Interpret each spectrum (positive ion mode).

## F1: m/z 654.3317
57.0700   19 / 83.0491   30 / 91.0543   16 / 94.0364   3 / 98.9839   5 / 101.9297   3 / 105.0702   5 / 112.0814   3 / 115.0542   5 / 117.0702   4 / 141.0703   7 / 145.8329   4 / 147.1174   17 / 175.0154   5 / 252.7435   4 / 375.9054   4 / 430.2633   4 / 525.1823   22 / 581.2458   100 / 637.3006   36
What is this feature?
Fragments with one fitting formula: 147.1174 C11H15+, 141.0703 C11H9+, 115.0542 C9H7+, 105.0702 C8H9+, 91.0543 C7H7+, 83.0491 C5H7O+, 57.0700 C4H9+. Often a marker: 91.0543 (benzyl or tropylium); isomers are possible. tR 3.3 min.

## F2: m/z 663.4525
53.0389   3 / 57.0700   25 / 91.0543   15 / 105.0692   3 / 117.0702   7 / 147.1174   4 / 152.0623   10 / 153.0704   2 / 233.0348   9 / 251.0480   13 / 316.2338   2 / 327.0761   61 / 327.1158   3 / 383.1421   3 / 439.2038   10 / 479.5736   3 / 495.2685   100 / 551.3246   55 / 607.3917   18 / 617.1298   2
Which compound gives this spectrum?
Fragments with one fitting formula: 117.0702 C9H9+, 91.0543 C7H7+, 57.0700 C4H9+. tR 3.3 min.

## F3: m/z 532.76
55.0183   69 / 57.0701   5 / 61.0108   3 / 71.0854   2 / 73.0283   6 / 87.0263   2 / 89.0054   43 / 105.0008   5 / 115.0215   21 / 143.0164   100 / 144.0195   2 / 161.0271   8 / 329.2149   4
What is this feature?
Fragments with one fitting formula: 73.0283 C3H5O2+, 55.0183 C3H3O+. tR 3.3 min.

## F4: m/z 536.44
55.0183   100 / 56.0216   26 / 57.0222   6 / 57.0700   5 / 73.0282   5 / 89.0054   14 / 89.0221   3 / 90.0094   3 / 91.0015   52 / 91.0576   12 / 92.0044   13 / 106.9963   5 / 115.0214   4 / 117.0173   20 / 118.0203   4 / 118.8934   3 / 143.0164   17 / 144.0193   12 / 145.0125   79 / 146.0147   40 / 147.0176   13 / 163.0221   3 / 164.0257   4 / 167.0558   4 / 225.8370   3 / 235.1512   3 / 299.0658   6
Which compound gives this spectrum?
Fragments with one fitting formula: 57.0700 C4H9+, 55.0183 C3H3O+. tR 3.3 min.

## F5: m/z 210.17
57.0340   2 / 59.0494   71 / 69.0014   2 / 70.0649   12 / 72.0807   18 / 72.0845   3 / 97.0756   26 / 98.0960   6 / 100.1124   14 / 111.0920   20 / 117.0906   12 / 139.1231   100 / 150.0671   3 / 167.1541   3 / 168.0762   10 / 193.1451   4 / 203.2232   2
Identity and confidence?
Fragments with one fitting formula: 139.1231 C8H15N2+, 111.0920 C6H11N2+, 97.0756 C5H9N2+. tR 3.3 min.

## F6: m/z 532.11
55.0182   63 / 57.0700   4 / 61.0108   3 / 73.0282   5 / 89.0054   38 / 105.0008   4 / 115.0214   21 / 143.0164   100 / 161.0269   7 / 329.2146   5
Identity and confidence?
Fragments with one fitting formula: 55.0182 C3H3O+. tR 3.3 min.

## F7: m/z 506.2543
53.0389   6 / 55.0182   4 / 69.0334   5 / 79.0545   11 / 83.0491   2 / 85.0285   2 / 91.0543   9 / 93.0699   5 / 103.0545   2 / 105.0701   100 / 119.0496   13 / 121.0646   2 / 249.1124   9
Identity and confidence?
Fragments with one fitting formula: 105.0701 C8H9+, 93.0699 C7H9+, 91.0543 C7H7+, 79.0545 C6H7+, 69.0334 C4H5O+, 53.0389 C4H5+. tR 3.4 min.

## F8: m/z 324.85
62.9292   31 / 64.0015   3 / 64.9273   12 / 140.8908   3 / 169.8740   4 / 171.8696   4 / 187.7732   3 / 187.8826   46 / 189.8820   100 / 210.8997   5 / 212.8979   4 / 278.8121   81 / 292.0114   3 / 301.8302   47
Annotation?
Likely inorganic or metal-containing ion. tR 3.4 min.

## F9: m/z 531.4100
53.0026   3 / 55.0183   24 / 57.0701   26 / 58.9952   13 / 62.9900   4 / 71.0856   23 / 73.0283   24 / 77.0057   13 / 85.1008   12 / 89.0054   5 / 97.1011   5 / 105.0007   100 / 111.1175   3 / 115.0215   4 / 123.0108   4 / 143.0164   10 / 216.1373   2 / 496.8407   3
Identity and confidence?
Fragments with one fitting formula: 97.1011 C7H13+, 85.1008 C6H13+, 73.0283 C3H5O2+, 71.0856 C5H11+, 57.0701 C4H9+, 55.0183 C3H3O+. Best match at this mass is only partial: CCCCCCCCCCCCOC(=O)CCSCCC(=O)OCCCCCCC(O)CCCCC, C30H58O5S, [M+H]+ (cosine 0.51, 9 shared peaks). tR 3.4 min.

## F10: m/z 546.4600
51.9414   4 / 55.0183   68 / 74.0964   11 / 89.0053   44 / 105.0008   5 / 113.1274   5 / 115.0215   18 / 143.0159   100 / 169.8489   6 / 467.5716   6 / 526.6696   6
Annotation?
Fragments with one fitting formula: 74.0964 C4H12N+, 55.0183 C3H3O+. tR 3.4 min.

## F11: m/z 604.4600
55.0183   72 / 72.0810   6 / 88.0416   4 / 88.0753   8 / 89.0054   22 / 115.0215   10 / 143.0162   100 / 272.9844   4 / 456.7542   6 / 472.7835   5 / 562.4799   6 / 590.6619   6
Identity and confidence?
Fragments with one fitting formula: 88.0753 C4H10NO+, 72.0810 C4H10N+, 55.0183 C3H3O+. tR 3.4 min.

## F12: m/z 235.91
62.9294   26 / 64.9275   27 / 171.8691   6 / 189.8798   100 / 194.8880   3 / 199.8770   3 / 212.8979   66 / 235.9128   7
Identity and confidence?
Likely inorganic or metal-containing ion. tR 3.4 min.

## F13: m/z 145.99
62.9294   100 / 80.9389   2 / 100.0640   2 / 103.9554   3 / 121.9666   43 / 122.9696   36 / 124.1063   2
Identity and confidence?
Likely inorganic or metal-containing ion. tR 3.4 min.

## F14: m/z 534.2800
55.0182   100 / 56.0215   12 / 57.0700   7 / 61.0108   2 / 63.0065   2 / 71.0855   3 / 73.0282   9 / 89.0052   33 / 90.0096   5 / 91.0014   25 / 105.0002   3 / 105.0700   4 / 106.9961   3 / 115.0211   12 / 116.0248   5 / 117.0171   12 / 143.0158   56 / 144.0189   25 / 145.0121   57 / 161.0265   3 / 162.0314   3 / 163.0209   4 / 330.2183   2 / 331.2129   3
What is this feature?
Fragments with one fitting formula: 73.0282 C3H5O2+, 57.0700 C4H9+, 55.0182 C3H3O+. tR 3.4 min.

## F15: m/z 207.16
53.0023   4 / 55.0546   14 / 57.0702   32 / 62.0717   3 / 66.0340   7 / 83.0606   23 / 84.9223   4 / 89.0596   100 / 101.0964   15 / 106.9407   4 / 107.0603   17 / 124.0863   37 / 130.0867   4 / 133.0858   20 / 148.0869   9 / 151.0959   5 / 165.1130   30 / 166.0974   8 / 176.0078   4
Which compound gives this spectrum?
Fragments with one fitting formula: 148.0869 C8H10N3+, 133.0858 C6H13O3+, 107.0603 C6H7N2+, 101.0964 C6H13O+, 89.0596 C4H9O2+, 83.0606 C4H7N2+, 66.0340 C4H4N+, 57.0702 C4H9+. Often a marker: 133.0858 (polyethylene glycol unit), 89.0596 (polyethylene glycol unit); isomers are possible. tR 3.4 min.

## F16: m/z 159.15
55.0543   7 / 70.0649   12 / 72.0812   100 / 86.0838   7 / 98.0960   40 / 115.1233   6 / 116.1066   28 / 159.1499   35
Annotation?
Fragments with one fitting formula: 116.1066 C6H14NO+, 115.1233 C6H15N2+, 98.0960 C6H12N+, 72.0812 C4H10N+, 70.0649 C4H8N+, 55.0543 C4H7+. tR 3.5 min.

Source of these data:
Sample origin: Homo sapiens
MS platform: Q Exactive
Preparation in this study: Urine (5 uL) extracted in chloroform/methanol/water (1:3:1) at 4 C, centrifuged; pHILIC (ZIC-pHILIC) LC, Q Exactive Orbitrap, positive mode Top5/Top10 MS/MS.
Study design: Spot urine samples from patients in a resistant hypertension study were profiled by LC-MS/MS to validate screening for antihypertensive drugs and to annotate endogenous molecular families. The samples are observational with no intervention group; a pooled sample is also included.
Method: pHILIC, Q Exactive, positive mode MS/MS
Extract: chloroform/methanol/water (1:3:1)
Clinical group: resistant hypertension patients
Smoking: NonSmoker
Material: urine
Title: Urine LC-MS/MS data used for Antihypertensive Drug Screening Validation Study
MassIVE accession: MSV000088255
